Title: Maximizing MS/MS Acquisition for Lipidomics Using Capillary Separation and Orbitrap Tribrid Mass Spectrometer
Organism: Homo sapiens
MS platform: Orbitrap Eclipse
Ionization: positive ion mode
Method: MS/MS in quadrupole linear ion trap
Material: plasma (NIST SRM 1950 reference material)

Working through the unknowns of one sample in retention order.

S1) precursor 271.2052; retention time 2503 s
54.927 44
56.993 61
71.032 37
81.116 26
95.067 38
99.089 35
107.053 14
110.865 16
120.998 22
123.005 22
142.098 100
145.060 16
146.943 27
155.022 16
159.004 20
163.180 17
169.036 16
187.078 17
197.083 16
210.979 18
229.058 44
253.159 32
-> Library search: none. Formula: undetermined.

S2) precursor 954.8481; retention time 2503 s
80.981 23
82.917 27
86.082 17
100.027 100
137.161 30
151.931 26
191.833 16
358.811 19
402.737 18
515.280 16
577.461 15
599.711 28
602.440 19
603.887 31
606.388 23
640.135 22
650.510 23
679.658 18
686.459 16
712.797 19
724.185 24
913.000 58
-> The ion is C61H112NO6+. Much of the strong signal is not assigned to this ion.

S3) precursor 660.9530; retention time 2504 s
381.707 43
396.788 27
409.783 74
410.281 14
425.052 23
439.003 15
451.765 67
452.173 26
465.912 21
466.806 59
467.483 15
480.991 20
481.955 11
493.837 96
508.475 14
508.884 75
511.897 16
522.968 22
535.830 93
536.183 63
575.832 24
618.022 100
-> Likely inorganic or metal-containing ion.

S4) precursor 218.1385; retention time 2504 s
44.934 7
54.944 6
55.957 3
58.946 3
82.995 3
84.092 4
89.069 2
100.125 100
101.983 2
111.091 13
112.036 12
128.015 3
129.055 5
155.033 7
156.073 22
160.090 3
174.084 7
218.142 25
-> Tentative composition C10H20NO4+.
Fragment ions: m/z 129.055 C6H9O3+ loss of C4H11NO

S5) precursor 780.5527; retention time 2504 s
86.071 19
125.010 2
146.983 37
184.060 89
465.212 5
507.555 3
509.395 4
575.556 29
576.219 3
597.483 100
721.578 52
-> Likely the lipid PC 34:2 (C42H80NO8P, [M+Na]+). Another ion of the same compound would help confirm this.
Fragment ions: m/z 146.983 C4H4O4P+; m/z 184.060 C8H10NO4+

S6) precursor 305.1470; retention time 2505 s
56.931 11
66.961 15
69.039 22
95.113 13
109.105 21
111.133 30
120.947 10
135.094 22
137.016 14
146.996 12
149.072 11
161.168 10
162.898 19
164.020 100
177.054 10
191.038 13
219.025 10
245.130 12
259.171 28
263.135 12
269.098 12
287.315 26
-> Tentative composition C14H22N2NaO4+. Another ion of the same compound would help confirm this. Much of the strong signal is not assigned to this ion.

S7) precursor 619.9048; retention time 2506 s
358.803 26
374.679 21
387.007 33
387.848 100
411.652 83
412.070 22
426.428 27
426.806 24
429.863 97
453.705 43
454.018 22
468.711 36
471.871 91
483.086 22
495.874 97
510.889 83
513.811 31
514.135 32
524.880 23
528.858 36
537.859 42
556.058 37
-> Likely inorganic or metal-containing ion.

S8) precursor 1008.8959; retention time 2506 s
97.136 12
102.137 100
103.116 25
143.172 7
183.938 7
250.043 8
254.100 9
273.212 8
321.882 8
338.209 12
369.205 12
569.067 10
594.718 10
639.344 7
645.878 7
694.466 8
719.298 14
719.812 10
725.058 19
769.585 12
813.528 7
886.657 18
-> Tentative composition C65H118NO6+. Much of the strong signal is not assigned to this ion.

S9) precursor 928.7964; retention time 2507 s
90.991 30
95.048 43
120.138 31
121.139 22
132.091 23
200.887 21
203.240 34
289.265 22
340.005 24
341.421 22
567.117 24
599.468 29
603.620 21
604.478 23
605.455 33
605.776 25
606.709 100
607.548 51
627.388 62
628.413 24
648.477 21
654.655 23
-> Tentative composition C58H106NO7+. Much of the strong signal is not assigned to this ion.

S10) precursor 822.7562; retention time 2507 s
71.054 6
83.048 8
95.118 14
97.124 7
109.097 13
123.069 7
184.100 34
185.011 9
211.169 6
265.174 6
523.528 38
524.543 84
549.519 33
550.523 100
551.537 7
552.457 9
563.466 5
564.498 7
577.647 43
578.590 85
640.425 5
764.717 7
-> Tentative composition C51H100NO6+. This scan alone may not settle the call.

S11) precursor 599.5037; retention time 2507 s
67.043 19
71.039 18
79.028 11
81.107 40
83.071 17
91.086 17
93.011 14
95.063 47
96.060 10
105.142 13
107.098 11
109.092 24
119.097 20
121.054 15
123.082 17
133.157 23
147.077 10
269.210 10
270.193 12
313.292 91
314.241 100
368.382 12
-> Tentative composition C37H68NaO4+. Another ion of the same compound would help confirm this. Much of the strong signal is not assigned to this ion.

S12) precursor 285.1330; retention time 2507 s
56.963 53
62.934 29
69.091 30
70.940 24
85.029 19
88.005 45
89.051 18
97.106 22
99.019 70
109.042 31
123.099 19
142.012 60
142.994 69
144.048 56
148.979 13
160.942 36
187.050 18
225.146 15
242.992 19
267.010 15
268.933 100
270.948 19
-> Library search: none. Formula: undetermined.

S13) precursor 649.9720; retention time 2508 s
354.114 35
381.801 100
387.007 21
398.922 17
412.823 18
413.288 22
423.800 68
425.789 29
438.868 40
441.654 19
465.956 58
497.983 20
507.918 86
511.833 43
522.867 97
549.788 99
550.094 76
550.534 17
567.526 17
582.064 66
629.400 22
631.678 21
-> Likely inorganic or metal-containing ion.

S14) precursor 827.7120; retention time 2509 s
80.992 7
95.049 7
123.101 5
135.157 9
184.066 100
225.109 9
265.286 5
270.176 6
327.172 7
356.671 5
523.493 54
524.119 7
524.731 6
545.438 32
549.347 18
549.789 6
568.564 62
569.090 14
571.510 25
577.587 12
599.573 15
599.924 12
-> Tentative composition C51H96NaO6+. Another ion of the same compound would help confirm this.

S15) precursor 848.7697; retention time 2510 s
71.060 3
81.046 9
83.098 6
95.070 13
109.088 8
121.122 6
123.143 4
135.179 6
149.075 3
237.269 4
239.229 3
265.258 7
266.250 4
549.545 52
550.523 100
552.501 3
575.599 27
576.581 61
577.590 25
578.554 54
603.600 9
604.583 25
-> Tentative composition C53H102NO6+.

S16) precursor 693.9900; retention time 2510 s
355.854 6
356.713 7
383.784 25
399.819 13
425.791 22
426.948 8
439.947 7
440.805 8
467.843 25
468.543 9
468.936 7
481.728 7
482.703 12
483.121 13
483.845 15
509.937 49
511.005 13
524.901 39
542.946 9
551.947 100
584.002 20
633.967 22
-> Likely inorganic or metal-containing ion.

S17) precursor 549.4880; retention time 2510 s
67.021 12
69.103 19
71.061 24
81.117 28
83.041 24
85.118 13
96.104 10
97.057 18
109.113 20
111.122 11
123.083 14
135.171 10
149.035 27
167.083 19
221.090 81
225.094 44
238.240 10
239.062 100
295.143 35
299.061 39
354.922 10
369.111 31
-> Tentative composition C35H65O4+. This scan alone may not settle the call. Much of the strong signal is not assigned to this ion.

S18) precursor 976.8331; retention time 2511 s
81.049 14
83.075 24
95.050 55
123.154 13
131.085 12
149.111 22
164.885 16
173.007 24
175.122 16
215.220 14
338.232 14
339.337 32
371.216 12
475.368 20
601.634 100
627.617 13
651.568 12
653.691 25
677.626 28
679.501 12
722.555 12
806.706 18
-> The ion is C63H110NO6+.

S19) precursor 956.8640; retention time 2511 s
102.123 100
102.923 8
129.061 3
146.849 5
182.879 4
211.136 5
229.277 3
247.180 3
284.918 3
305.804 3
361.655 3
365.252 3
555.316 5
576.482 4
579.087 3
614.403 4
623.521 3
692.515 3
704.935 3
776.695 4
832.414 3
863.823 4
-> Tentative composition C61H114NO6+. Much of the strong signal is not assigned to this ion.

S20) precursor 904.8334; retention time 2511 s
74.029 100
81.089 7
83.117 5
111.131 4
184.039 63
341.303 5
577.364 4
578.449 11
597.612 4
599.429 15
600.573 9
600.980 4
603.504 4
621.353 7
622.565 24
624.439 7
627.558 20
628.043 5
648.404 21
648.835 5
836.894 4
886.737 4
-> Tentative composition C57H110NO6+.

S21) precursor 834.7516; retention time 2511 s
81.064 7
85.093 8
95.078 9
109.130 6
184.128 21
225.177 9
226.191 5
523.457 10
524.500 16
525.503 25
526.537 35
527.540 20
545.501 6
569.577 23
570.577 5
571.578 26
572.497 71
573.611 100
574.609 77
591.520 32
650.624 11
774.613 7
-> Tentative composition C52H100NO6+. This scan alone may not settle the call.

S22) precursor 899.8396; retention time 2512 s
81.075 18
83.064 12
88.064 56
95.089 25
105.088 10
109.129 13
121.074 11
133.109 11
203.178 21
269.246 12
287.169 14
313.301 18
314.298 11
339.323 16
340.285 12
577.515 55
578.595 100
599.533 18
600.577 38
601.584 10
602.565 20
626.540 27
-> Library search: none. Formula: undetermined.
